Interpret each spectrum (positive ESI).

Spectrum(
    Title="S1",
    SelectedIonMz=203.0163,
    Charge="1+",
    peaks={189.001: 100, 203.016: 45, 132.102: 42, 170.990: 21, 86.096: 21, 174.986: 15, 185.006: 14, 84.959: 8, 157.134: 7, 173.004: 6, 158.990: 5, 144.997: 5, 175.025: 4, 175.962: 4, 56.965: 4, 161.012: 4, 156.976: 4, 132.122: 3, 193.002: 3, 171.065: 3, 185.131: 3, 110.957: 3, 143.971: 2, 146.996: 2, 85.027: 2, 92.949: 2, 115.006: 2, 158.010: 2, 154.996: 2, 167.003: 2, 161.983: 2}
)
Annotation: Reads as calcium adduct ion (CaC5H11N2O2S+). A better scan would help confirm this. (p = 0.78). Retention 3.8 min.

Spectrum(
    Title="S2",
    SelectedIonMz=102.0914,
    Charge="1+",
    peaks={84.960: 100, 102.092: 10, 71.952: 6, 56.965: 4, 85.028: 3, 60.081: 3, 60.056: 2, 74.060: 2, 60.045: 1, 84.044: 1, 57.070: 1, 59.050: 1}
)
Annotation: Ion formula probably C5H12NO+. May be an in-source fragment. Some main peaks are unassigned, so the spectrum may be mixed. Retention 3.8 min.

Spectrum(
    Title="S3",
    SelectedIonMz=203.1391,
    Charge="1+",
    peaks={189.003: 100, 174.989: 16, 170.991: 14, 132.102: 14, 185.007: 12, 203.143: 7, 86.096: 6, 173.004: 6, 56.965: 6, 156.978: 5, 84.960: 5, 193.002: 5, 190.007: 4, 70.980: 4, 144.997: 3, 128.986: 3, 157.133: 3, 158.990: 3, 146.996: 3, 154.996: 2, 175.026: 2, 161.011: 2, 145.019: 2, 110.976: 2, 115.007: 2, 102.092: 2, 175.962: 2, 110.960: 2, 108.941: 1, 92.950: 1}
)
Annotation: Composition C9H19N2O3+; not identified further. A better scan would help confirm this. Some main peaks are unassigned, so the spectrum may be mixed. Retention 3.8 min.

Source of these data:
Sample origin: Mus musculus
Mass spectrometer: Q Exactive HF
Material: pancreatic islets
Data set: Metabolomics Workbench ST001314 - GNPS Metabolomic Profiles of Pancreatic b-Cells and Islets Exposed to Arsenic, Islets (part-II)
